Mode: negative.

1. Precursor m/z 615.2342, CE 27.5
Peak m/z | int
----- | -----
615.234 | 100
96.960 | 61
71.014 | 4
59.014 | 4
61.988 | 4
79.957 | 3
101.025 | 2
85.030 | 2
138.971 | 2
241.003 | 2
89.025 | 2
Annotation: Fragments with one fitting formula: 71.014 C3H3O2-, 59.014 C2H3O2-.

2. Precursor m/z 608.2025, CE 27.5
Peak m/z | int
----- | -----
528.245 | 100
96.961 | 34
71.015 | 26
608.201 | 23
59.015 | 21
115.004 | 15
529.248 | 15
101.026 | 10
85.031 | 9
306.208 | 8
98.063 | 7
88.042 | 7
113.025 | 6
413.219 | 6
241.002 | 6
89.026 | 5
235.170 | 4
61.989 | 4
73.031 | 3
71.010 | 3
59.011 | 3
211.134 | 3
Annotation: Fragments with one fitting formula: 115.004 C4H3O4-, 113.025 C5H5O3-.

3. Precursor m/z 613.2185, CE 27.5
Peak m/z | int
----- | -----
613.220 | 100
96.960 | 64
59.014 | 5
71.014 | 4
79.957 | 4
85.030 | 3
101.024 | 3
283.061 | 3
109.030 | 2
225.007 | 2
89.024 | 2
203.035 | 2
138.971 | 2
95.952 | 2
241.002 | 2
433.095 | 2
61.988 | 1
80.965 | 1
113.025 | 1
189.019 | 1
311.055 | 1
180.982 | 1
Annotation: Fragments with one fitting formula: 71.014 C3H3O2-, 59.014 C2H3O2-.

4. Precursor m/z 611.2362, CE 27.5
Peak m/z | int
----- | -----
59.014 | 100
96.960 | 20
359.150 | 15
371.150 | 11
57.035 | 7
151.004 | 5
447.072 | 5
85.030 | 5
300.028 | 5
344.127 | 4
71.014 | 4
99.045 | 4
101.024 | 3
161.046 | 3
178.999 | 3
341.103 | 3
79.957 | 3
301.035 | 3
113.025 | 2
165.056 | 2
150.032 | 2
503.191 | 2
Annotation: Likely formula C27H36O12 ([M+CH3COO]-, ion C29H39O14-). Confidence 0.73.
Annotated peaks: 57.035 C3H5O-; 59.014 C2H3O2-; 71.014 C3H3O2-; 85.030 C4H5O2-; 359.150 C20H23O6-; 371.150 C21H23O6-

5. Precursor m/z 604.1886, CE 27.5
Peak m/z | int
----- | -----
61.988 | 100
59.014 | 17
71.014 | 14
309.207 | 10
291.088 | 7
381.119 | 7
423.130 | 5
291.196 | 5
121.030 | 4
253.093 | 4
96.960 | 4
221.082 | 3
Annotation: Formula candidates: C25H34NO16-, score 0.78; C26H38NO11S2-, score 0.20. Under C25H34NO16-: main product ions: 423.130 C20H23O10-, 381.119 C18H21O9-, 309.207 C18H29O4-, 291.196 C18H27O3-, 291.088 C15H15O6-, 253.093 C9H17O8-, 121.030 C7H5O2-, 71.014 C3H3O2-, 59.014 C2H3O2-.

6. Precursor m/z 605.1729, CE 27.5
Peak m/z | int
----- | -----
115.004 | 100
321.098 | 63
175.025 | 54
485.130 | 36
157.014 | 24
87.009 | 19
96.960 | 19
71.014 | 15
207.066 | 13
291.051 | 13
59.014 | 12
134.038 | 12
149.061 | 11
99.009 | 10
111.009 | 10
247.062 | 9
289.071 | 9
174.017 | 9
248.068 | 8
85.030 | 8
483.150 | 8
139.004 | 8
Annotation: Formula candidates: C26H29N4O13-, score 0.19. Fragments with one fitting formula: 157.014 C6H5O5-, 115.004 C4H3O4-, 111.009 C5H3O3-, 99.009 C4H3O3-, 87.009 C3H3O3-, 85.030 C4H5O2-, 71.014 C3H3O2-, 59.014 C2H3O2-.

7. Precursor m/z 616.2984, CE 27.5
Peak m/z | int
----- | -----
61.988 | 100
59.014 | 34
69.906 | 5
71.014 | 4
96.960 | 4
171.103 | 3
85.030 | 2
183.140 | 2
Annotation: Formula candidates: C29H46NO13-, score 0.34. Fragments with one fitting formula: 59.014 C2H3O2-.

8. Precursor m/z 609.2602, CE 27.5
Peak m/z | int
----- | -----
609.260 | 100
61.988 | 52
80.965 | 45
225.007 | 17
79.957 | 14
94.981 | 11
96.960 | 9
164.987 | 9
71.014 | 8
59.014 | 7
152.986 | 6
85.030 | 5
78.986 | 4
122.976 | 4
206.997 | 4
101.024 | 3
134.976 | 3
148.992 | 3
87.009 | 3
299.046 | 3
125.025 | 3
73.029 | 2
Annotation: Fragments with one fitting formula: 125.025 C6H5O3-, 101.024 C4H5O3-, 87.009 C3H3O3-, 85.030 C4H5O2-, 71.014 C3H3O2-, 59.014 C2H3O2-.

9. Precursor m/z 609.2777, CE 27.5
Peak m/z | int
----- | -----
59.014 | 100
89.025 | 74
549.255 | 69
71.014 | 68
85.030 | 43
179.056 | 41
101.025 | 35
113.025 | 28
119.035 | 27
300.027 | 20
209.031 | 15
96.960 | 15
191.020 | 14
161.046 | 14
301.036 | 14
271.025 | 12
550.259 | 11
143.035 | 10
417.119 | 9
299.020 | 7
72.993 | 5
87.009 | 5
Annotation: Likely formula C25H42O13 ([M+CH3COO]-, ion C27H45O15-). Confidence 0.79.
Annotated peaks: 59.014 C2H3O2-; 71.014 C3H3O2-; 72.993 C2HO3-; 85.030 C4H5O2-; 87.009 C3H3O3-; 89.025 C3H5O3-; 101.025 C4H5O3-; 113.025 C5H5O3-; 119.035 C4H7O4-; 143.035 C6H7O4-; 161.046 C6H9O5-; 179.056 C6H11O6-; 191.020 C6H7O7-; 209.031 C6H9O8-; 300.027 C15H8O7-•; 301.036 C15H9O7-; 549.255 C25H41O13-

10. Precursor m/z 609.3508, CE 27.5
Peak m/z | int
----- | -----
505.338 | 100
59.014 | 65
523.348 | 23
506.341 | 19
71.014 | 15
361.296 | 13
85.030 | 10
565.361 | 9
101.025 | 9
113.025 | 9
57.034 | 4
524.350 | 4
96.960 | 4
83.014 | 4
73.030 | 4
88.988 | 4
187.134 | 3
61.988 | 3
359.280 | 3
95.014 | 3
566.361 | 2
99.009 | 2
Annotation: Likely formula C29H54O13 ([M-H]-, ion C29H53O13-). Confidence 0.86.
Annotated peaks: 57.034 C3H5O-; 59.014 C2H3O2-; 71.014 C3H3O2-; 83.014 C4H3O2-; 85.030 C4H5O2-; 101.025 C4H5O3-; 113.025 C5H5O3-; 361.296 C20H41O5-; 505.338 C26H49O9-; 523.348 C26H51O10-; 565.361 C28H53O11-

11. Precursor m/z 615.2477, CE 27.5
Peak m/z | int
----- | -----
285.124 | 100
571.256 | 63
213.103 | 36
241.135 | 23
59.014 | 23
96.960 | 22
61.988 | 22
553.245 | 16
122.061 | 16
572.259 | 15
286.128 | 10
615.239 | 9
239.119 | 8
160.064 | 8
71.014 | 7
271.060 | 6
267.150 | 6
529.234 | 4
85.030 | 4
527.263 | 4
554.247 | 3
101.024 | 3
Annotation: Fragments with one fitting formula: 122.061 C7H8NO-, 71.014 C3H3O2-, 59.014 C2H3O2-.

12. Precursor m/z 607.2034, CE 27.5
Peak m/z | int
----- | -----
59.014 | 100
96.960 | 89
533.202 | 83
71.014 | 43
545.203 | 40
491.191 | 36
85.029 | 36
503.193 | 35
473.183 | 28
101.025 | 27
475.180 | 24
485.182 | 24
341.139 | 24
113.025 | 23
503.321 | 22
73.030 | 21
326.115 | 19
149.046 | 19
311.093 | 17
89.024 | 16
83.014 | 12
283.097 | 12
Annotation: Likely formula C29H36O14 ([M-H]-, ion C29H35O14-). Confidence 0.75.
Annotated peaks: 59.014 C2H3O2-; 71.014 C3H3O2-; 73.030 C3H5O2-; 83.014 C4H3O2-; 85.029 C4H5O2-; 89.024 C3H5O3-; 101.025 C4H5O3-; 113.025 C5H5O3-; 149.046 C5H9O5-; 283.097 C17H15O4-; 311.093 C18H15O5-; 341.139 C20H21O5-; 473.183 C25H29O9-; 485.182 C26H29O9-; 491.191 C25H31O10-; 503.193 C26H31O10-; 533.202 C27H33O11-; 545.203 C28H33O11-

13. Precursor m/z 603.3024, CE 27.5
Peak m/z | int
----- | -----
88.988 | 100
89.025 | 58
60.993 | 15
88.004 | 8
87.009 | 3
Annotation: Formula candidates: C30H43N4O9-, score 0.46. Fragments with one fitting formula: 89.025 C3H5O3-.

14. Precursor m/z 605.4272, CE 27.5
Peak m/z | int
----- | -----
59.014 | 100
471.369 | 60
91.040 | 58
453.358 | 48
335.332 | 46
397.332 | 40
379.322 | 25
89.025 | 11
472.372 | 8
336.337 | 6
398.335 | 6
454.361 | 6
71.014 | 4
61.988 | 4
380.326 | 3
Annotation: Ion formula probably C32H61O10-. Confidence 0.51.
Annotated peaks: 59.014 C2H3O2-; 71.014 C3H3O2-; 89.025 C3H5O3-; 91.040 C3H7O3-; 335.332 C23H43O-; 379.322 C24H43O3-; 397.332 C24H45O4-; 453.358 C27H49O5-; 471.369 C27H51O6-

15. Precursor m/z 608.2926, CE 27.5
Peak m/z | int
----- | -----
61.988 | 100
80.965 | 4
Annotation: Formula candidates: C28H50NO9S2-, score 0.81.

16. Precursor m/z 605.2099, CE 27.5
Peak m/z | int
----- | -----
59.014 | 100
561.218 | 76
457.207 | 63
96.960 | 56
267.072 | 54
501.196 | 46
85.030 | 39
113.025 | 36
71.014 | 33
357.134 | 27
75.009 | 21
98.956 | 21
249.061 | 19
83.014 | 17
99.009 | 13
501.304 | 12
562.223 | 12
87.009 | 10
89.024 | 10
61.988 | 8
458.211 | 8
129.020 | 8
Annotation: Fragments with one fitting formula: 129.020 C5H5O4-, 113.025 C5H5O3-, 99.009 C4H3O3-, 89.024 C3H5O3-, 87.009 C3H3O3-, 85.030 C4H5O2-, 83.014 C4H3O2-, 75.009 C2H3O3-, 71.014 C3H3O2-, 59.014 C2H3O2-.

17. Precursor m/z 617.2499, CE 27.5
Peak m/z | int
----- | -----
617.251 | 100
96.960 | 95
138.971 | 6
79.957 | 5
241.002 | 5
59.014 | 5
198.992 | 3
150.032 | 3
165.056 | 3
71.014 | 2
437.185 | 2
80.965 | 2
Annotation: Formula candidates: C26H41N4O11S-, score 0.14.

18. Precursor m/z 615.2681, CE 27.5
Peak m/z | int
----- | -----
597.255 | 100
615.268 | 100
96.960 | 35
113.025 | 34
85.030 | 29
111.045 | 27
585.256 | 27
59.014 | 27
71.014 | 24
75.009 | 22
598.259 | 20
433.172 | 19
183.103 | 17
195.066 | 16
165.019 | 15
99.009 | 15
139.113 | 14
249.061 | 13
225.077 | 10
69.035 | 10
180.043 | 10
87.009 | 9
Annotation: Fragments with one fitting formula: 139.113 C9H15O-, 113.025 C5H5O3-, 111.045 C6H7O2-, 99.009 C4H3O3-, 87.009 C3H3O3-, 85.030 C4H5O2-, 75.009 C2H3O3-, 71.014 C3H3O2-, 69.035 C4H5O-, 59.014 C2H3O2-.

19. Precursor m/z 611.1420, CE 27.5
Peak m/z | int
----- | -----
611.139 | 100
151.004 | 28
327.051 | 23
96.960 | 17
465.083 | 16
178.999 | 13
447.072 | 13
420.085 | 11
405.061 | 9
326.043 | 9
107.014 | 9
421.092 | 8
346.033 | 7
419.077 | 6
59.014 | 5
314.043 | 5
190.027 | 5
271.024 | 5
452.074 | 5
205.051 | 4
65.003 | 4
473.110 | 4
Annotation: Fragments with one fitting formula: 59.014 C2H3O2-.

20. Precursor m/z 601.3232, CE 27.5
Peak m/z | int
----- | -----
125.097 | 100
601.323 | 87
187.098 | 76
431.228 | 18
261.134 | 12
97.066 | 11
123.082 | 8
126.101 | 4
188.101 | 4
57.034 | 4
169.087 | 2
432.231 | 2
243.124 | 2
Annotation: Ion formula probably C30H49O12-.
Annotated peaks: 97.066 C6H9O-; 123.082 C8H11O-; 125.097 C8H13O-; 187.098 C9H15O4-; 261.134 C12H21O6-; 431.228 C21H35O9-; 601.323 precursor

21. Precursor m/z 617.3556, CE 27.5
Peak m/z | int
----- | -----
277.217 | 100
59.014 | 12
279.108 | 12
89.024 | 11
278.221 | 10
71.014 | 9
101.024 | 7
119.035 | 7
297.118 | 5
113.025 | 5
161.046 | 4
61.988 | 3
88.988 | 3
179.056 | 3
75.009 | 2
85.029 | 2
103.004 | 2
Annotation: Formula candidates: C32H49N4O8-, score 0.10. Fragments with one fitting formula: 119.035 C4H7O4-, 113.025 C5H5O3-, 101.024 C4H5O3-, 89.024 C3H5O3-, 71.014 C3H3O2-, 59.014 C2H3O2-.

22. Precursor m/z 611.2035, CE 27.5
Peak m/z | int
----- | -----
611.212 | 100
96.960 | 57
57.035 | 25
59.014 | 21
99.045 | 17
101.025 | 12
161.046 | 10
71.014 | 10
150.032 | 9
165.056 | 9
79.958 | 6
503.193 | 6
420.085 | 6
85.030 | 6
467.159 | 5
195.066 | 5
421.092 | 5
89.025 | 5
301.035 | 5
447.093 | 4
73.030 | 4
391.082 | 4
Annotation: Fragments with one fitting formula: 161.046 C6H9O5-, 101.025 C4H5O3-, 99.045 C5H7O2-, 89.025 C3H5O3-, 85.030 C4H5O2-, 73.030 C3H5O2-, 71.014 C3H3O2-, 59.014 C2H3O2-, 57.035 C3H5O-.

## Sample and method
Source given for the study: Pithecellobium dulce
Instrument: Q Exactive
Project: Reference metabolome of Pithecellobium dulce, several tissues, redundant spectra removed
